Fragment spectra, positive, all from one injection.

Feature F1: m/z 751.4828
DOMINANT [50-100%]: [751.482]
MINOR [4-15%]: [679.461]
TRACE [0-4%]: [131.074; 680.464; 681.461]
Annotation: Ion formula probably C36H72NaO14+. This ion alone may not settle the call. tR 377 s.
Assigned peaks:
- 751.482 precursor
- 679.461 C33H68NaO12+ loss of C3H4O2

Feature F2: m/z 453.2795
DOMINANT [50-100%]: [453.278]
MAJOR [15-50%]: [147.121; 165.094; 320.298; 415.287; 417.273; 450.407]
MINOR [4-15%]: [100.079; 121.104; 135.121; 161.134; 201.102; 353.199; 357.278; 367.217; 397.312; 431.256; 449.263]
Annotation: No annotation. tR 378 s.

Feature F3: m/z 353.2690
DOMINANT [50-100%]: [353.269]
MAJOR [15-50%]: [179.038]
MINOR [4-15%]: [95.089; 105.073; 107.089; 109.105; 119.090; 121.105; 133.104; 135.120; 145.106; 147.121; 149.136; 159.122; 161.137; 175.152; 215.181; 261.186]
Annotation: Ion formula probably C21H37O4+. This scan alone may not settle the call. Much of the strong signal is not assigned to this ion. tR 381 s.

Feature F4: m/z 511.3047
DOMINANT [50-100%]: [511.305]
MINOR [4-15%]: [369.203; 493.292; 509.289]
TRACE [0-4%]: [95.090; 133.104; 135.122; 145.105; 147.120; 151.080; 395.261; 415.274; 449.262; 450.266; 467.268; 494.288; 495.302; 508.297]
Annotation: Ion formula probably C29H44NaO6+. This scan alone may not settle the call. tR 386 s.

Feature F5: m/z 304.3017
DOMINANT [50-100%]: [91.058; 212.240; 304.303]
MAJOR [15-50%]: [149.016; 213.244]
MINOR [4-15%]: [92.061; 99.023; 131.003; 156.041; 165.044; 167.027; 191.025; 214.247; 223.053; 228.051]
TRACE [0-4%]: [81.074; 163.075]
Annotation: The ion is C21H38N+. This scan alone may not settle the call. tR 389 s.

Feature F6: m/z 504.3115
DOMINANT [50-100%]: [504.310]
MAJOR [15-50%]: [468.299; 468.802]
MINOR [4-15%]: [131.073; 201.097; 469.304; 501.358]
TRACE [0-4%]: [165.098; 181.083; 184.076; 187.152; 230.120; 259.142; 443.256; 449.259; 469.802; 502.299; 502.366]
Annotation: Ion formula probably C25H47NO7P+. Possibly formed in the source. tR 393 s.

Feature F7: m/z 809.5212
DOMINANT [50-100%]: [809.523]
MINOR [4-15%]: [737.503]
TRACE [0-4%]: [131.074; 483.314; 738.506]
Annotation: Ion formula probably C39H78NaO15+. This ion alone may not settle the call. tR 395 s.
Assigned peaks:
- 809.523 precursor
- 737.503 C36H74NaO13+ loss of C3H4O2

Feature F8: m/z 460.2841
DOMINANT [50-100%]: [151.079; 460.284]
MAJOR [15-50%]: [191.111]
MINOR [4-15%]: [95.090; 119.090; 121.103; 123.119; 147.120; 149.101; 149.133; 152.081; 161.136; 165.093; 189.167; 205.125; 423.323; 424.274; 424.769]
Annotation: No confident match or formula. tR 395 s.

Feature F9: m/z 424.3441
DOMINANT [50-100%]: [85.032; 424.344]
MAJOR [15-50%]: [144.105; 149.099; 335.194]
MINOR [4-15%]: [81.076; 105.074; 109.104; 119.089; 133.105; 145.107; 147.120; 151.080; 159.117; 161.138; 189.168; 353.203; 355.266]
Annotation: Ion formula probably C25H46NO4+. This scan alone may not settle the call. Much of the strong signal is not assigned to this ion. tR 402 s.

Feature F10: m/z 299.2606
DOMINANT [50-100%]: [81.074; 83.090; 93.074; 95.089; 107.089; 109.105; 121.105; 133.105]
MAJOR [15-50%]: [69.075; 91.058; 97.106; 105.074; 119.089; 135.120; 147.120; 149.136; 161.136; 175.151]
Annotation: The ion is C18H35O3+. This scan alone may not settle the call. Much of the strong signal is not assigned to this ion. tR 404 s.

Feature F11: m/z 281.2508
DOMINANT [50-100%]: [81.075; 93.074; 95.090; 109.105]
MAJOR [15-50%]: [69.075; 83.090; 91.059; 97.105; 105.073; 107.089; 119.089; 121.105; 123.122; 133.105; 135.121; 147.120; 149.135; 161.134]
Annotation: The ion is C18H33O2+. Much of the strong signal is not assigned to this ion. tR 405 s.

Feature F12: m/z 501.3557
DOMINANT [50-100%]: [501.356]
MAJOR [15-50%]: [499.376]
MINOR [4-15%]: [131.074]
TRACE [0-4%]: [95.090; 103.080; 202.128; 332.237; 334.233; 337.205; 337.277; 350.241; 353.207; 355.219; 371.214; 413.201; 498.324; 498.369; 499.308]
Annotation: Ion formula probably C29H50NaO5+. This ion alone may not settle the call. tR 407 s.

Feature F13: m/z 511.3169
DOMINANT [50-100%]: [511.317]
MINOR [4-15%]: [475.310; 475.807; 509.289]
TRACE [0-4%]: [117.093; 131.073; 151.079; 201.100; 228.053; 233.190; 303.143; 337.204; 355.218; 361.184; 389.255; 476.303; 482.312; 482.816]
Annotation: Ion formula probably C26H49NaO6P+. This ion alone may not settle the call. tR 409 s.

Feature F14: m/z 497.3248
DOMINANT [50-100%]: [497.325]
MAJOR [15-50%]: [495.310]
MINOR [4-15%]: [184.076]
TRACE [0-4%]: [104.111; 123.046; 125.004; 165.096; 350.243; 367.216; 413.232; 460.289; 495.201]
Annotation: Ion formula probably C29H46NaO5+. This scan alone may not settle the call. tR 412 s.

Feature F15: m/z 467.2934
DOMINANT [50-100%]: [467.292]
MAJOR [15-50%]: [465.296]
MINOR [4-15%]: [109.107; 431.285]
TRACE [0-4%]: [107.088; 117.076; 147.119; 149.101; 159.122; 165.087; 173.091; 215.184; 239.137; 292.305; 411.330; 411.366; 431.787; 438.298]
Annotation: No annotation. tR 414 s.

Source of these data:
Species: Mus musculus
Mass spectrometer: impact
This injection: treatment: Trypanosoma cruzi infection (CL+Luc); infection phase: post; method: LC-MS C18 positive ESI, maXis Impact; material: feces; health: Chagas disease (infected); time: day 14 post-infection; extract: 50% methanol; latitude and longitude as deposited: 32.84 N, 117.26 W
